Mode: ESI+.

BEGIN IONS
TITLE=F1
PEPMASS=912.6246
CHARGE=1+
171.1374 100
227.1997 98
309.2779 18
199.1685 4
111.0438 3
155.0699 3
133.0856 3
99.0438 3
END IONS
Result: Ion formula probably C46H90NO16+. Estimated probability 0.57. tR 1518 s.
Annotated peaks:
  171.1374 C10H19O2+
  199.1685 C12H23O2+
  227.1997 C14H27O2+
  309.2779 C20H37O2+

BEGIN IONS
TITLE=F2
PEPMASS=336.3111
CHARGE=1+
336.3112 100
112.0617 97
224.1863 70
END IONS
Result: [M+H]+ of C19H37N5; best candidate, uncertain: CC(C)(C)CC(C)(C)Nc1ncnc(NC(C)(C)CC(C)(C)C)n1. Likely class: Triazines. Estimated probability 0.51. tR 1475 s.
Possible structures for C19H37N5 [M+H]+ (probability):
  CC(C)(C)CC(C)(C)Nc1ncnc(NC(C)(C)CC(C)(C)C)n1: 0.51
  2-N,4-N-bis(2-ethylhexyl)-1,3,5-triazine-2,4-diamine, CCCCC(CC)CNc1ncnc(NCC(CC)CCCC)n1: 0.06
  CCC(C)(C)C(C)(C)Nc1ncnc(NC(C)(C)C(C)(C)CC)n1: 0.03
  other: 0.40
Annotated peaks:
  224.1863 C11H22N5+
  336.3112 C19H38N5+ precursor

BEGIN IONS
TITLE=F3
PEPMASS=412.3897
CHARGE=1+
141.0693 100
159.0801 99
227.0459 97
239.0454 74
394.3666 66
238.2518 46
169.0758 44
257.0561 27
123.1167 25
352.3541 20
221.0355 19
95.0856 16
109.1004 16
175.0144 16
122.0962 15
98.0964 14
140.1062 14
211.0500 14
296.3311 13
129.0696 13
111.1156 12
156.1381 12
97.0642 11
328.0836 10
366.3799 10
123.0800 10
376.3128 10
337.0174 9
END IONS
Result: Fragments with one fitting formula: 141.0693 C11H9+, 129.0696 C10H9+, 123.1167 C9H15+, 122.0962 C8H12N+, 111.1156 C8H15+, 98.0964 C6H12N+, 95.0856 C7H11+. No formula scored well. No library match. tR 1532 s.

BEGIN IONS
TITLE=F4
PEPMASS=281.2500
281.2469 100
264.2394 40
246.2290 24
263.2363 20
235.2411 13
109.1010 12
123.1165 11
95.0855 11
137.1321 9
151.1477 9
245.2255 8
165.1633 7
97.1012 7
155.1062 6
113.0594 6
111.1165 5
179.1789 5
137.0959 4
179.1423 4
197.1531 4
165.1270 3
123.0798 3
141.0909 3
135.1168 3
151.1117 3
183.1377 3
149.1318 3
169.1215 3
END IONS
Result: Ion C18H33O2+, likely [M+H]+ of C18H32O2; structure open. Estimated probability 0.95. tR 1381 s.
Annotated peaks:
  95.0855 C7H11+
  97.1012 C7H13+
  109.1010 C8H13+
  111.1165 C8H15+
  113.0594 C6H9O2+
  123.0798 C8H11O+
  123.1165 C9H15+
  135.1168 C10H15+
  137.0959 C9H13O+
  137.1321 C10H17+
  141.0909 C8H13O2+
  149.1318 C11H17+
  151.1117 C10H15O+
  151.1477 C11H19+
  155.1062 C9H15O2+
  165.1270 C11H17O+
  165.1633 C12H21+
  169.1215 C10H17O2+
  179.1423 C12H19O+
  179.1789 C13H23+
  183.1377 C11H19O2+ (C7H14 lost)
  197.1531 C12H21O2+ (C6H12 lost)
  235.2411 C17H31+ (CH2O2 lost)
  245.2255 C18H29+ (2 H2O lost)
  263.2363 C18H31O+ (H2O lost)
  281.2469 C18H33O2+ precursor

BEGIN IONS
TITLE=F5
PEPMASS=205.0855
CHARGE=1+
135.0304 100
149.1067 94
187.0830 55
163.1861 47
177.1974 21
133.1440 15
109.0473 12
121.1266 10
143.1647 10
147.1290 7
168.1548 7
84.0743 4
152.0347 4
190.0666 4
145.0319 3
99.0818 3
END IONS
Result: Ion formula C12H13O3+; adduct and structure open. A better scan would help confirm this. Much of the strong signal is not assigned to this ion. tR 1461 s.

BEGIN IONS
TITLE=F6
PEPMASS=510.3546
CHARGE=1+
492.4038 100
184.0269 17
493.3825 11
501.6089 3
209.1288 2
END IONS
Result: Ion formula probably C25H53NO7P+. Much of the strong signal is not assigned to this ion. tR 1409 s.

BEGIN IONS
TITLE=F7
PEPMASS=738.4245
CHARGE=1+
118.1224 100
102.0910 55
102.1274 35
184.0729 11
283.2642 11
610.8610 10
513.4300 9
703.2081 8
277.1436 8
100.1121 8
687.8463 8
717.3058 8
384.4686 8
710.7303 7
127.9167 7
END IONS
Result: Fragments with one fitting formula: 118.1224 C6H16NO+, 102.1274 C6H16N+, 100.1121 C6H14N+. Ranked ion formulas (unconfirmed): C35H64NO15+ (score 0.22, explains 66%). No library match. tR 1489 s.

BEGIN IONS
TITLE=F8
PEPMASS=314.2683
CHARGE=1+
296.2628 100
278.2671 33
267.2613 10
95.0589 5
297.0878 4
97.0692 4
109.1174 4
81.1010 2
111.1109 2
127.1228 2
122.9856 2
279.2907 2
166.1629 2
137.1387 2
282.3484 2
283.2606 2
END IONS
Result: Ion formula probably C18H36NO3+. Much of the strong signal is not assigned to this ion. tR 1463 s.

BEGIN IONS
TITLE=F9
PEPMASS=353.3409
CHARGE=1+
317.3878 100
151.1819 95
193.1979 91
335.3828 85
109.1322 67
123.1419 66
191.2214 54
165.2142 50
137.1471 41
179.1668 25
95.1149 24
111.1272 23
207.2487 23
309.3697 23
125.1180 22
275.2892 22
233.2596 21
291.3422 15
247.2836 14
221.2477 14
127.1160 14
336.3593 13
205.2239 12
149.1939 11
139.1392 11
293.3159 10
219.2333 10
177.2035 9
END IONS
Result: Ion formula C23H45O2+; adduct and structure open. A better scan would help confirm this. Much of the strong signal is not assigned to this ion. tR 1505 s.

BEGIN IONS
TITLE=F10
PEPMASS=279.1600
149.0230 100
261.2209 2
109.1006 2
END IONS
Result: Tentatively Dibutyl phthalate, CCCCOC(=O)c1ccccc1C(=O)OCCCC or a related isomer (C16H22O4, [M+H]+). Estimated probability 0.52. tR 1402 s.
Possible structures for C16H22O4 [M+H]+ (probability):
  Dibutyl phthalate, CCCCOC(=O)c1ccccc1C(=O)OCCCC: 0.52
  Diisobutyl phthalate, CC(C)COC(=O)c1ccccc1C(=O)OCC(C)C: 0.07
  MEHP, CCCCC(CC)COC(=O)c1ccccc1C(=O)O: 0.05
  other: 0.36
Annotated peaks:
  149.0230 C8H5O3+

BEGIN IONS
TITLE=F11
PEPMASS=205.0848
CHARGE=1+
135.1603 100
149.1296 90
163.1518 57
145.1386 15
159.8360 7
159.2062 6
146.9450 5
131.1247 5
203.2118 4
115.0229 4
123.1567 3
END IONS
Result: Ion formula C12H13O3+; adduct and structure open. A better scan would help confirm this. Much of the strong signal is not assigned to this ion. tR 1396 s.

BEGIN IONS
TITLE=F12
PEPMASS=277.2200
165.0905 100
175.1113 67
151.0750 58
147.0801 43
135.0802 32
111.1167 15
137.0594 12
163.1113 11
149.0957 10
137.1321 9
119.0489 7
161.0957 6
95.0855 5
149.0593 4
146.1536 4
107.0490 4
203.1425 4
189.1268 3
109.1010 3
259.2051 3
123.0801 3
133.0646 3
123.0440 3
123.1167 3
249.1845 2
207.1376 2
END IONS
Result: No formula scored well. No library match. tR 1446 s.

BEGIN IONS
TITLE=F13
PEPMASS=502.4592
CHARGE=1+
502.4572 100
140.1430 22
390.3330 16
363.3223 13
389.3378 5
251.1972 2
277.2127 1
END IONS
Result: Ranked ion formulas (unconfirmed): C33H60NO2+ (score 0.79, explains 85%). Top candidate: [M+H]+ of C33H59NO2. Under C33H60NO2+: fragment formulas: 390.3330 C25H44NO2+, 389.3378 C26H45O2+, 363.3223 C24H43O2+, 140.1430 C9H18N+. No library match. tR 1541 s.

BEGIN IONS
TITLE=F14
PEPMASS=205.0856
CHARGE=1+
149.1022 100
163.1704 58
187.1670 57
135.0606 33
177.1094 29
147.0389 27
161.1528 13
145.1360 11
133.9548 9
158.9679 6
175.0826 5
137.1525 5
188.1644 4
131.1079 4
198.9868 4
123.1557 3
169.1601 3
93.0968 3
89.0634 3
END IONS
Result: Ion formula C12H13O3+; adduct and structure open. A better scan would help confirm this. Much of the strong signal is not assigned to this ion. tR 1527 s.

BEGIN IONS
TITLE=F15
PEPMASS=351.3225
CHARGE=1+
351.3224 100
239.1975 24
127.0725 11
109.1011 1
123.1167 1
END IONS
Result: Ion C19H39N6+, likely [M+H]+ of C19H38N6; structure open. Estimated probability 0.80. tR 1427 s.
Possible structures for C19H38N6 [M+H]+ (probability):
  CC(C)(C)CC(C)(C)Nc1nc(N)nc(NC(C)(C)CC(C)(C)C)n1 (in silico): 0.18
  other: 0.82
Annotated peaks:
  239.1975 C11H23N6+
  351.3224 C19H39N6+ precursor

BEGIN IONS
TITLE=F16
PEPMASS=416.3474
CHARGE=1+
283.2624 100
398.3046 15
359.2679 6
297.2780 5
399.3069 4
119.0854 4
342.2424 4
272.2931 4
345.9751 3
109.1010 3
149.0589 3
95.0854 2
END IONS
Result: Ranked ion formulas (unconfirmed): C22H46N3O4+ (score 0.11, explains 68%). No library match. tR 1453 s.

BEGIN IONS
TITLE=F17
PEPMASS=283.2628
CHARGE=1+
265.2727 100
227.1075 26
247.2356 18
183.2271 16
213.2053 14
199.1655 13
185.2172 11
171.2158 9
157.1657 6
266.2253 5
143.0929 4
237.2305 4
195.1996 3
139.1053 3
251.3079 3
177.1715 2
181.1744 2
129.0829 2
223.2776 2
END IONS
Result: Ion formula C18H35O2+; adduct and structure open. A better scan would help confirm this. Much of the strong signal is not assigned to this ion. tR 1512 s.

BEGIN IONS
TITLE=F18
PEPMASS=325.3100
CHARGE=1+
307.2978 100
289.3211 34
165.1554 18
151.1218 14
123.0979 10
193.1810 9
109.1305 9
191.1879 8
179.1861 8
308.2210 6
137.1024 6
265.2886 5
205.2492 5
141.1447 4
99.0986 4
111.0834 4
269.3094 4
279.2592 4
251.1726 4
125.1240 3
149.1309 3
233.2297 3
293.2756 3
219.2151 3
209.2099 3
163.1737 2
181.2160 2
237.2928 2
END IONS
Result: Ion formula probably C21H41O2+. Estimated probability 0.83. tR 1399 s.
Annotated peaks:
  265.2886 C19H37+ (C2H4O2 lost)
  307.2978 C21H39O+ (H2O lost)

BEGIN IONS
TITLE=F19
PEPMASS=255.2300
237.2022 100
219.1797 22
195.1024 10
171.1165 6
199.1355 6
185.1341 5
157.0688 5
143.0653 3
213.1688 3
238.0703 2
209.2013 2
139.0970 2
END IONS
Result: Ion formula C16H31O2+; adduct and structure open. A better scan would help confirm this. Much of the strong signal is not assigned to this ion. tR 1462 s.

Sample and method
Organism or sample type: Homo sapiens
Mass spectrometer: LTQ Orbitrap Velos
Time: 36 h
Method: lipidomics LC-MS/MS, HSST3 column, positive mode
Material: primary lung fibroblasts
Treatment: icMERS-CoV infection
Dataset: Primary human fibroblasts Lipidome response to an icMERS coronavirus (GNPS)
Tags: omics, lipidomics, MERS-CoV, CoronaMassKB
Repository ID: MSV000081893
